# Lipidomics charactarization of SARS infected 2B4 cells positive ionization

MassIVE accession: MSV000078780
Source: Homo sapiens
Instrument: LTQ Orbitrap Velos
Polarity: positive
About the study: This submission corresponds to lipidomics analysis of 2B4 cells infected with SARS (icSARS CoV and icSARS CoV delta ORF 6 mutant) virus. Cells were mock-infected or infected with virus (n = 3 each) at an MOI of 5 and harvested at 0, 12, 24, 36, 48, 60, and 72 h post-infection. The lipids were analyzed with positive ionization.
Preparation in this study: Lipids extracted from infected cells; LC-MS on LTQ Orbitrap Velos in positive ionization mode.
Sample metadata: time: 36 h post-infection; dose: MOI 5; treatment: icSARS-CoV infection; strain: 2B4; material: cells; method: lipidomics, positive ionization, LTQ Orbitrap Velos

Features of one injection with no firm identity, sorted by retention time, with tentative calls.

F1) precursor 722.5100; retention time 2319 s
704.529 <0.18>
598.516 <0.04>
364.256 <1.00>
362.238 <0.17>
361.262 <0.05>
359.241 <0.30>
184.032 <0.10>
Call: Tentative composition C41H73NO7P+. A better scan would help confirm this.

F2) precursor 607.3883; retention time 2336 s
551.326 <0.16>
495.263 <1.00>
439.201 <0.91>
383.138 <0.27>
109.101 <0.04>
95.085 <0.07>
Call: Likely formula C38H55O4P ([M+H]+, ion C38H56O4P+). Likely class: Organic phosphoric acids and derivatives. Confidence 0.87.
Candidates for C38H55O4P [M+H]+, with the chance of each: CC(C)(C)c1ccc(OP(=O)(Oc2ccc(C(C)(C)C)cc2C(C)(C)C)Oc2ccc(C(C)(C)C)cc2C(C)(C)C)cc1 (in silico), p=0.16 | (2-tert-butylphenyl) bis(2,4-ditert-butylphenyl) phosphate, CC(C)(C)c1ccc(OP(=O)(Oc2ccccc2C(C)(C)C)Oc2ccc(C(C)(C)C)cc2C(C)(C)C)c(C(C)(C)C)c1, p=0.04 | other, p=0.80
Assigned peaks: 95.085: C7H11+ | 109.101: C8H13+ | 383.138: C22H24O4P+ | 439.201: C26H32O4P+ | 495.263: C30H40O4P+ | 551.326: C34H48O4P+

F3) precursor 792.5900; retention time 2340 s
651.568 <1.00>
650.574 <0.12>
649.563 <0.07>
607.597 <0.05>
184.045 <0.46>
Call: Tentative composition C46H83NO7P+. Likely class: Glycerophospholipids. Confidence 0.54.
Assigned peaks: 607.597: C40H79O3+ | 649.563: C41H78O3P+ | 651.568: C44H75O3+

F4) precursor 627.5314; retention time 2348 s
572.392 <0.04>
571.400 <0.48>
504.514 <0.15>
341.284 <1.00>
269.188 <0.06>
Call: Tentative composition C41H71O4+. A better scan would help confirm this.

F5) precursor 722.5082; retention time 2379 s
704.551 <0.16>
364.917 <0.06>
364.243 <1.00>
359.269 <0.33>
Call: Tentative composition C41H73NO7P+.

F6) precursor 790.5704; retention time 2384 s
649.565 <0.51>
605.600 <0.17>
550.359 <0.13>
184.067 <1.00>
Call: Tentative composition C46H81NO7P+. Some main peaks are unassigned, so the spectrum may be mixed.

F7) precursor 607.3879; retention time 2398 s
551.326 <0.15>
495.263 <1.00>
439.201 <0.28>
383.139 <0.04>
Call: Likely formula C38H55O4P ([M+H]+, ion C38H56O4P+). Likely class: Organic phosphoric acids and derivatives. Confidence 0.88.
Candidates for C38H55O4P [M+H]+, with the chance of each: CC(C)(C)c1ccc(OP(=O)(Oc2ccc(C(C)(C)C)cc2C(C)(C)C)Oc2ccc(C(C)(C)C)cc2C(C)(C)C)cc1 (in silico), p=0.16 | (2-tert-butylphenyl) bis(2,4-ditert-butylphenyl) phosphate, CC(C)(C)c1ccc(OP(=O)(Oc2ccccc2C(C)(C)C)Oc2ccc(C(C)(C)C)cc2C(C)(C)C)c(C(C)(C)C)c1, p=0.04 | other, p=0.80
Assigned peaks: 383.139: C22H24O4P+ | 439.201: C26H32O4P+ | 495.263: C30H40O4P+ | 551.326: C34H48O4P+

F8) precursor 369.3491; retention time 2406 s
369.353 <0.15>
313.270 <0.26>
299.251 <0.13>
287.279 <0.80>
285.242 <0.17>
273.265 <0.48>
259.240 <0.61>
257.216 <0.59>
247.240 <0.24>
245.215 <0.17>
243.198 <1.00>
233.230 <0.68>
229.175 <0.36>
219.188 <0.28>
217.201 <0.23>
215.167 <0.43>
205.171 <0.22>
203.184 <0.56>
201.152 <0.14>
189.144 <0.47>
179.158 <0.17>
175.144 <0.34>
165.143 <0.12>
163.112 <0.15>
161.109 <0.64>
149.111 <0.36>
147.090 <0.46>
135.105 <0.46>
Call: Tentative composition C27H45+. A better scan would help confirm this. Some main peaks are unassigned, so the spectrum may be mixed.

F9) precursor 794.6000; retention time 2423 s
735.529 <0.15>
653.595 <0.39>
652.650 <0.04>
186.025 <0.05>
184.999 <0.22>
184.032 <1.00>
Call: Tentative composition C46H85NO7P+. A better scan would help confirm this.

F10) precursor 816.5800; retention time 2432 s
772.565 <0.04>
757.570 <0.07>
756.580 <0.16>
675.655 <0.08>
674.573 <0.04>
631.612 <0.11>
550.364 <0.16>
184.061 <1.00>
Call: A weak lead: PC O-38:5, C46H84NO7P, [M+Na]+. This ion alone may not settle the call. Confidence 0.61.
Assigned peaks: 550.364: C31H53NO5P+

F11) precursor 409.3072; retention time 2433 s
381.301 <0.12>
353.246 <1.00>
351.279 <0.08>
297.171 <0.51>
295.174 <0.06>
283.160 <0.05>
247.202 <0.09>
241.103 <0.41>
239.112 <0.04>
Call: Tentative composition C28H41O2+. A better scan would help confirm this. Some main peaks are unassigned, so the spectrum may be mixed.

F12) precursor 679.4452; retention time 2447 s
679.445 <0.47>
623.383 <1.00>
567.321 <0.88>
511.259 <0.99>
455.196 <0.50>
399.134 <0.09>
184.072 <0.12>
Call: Likely formula C42H63O5P ([M+H]+, ion C42H64O5P+). Likely class: Organic phosphoric acids and derivatives. Confidence 0.81.
Assigned peaks: 399.134: C22H24O5P+ | 455.196: C26H32O5P+ | 511.259: C30H40O5P+ | 567.321: C34H48O5P+ | 623.383: C38H56O5P+ | 679.445: C42H64O5P+ (precursor)

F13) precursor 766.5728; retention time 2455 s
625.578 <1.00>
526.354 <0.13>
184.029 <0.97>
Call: Tentative composition C44H81NO7P+. A better scan would help confirm this.

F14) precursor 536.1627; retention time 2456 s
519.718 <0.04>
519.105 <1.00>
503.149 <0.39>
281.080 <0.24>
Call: Likely siloxane background ion. A better scan would help confirm this. Confidence 0.93.

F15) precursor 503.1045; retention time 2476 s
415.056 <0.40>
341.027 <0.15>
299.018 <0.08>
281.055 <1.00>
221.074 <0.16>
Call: Likely siloxane background ion. A better scan would help confirm this. Confidence 0.93.
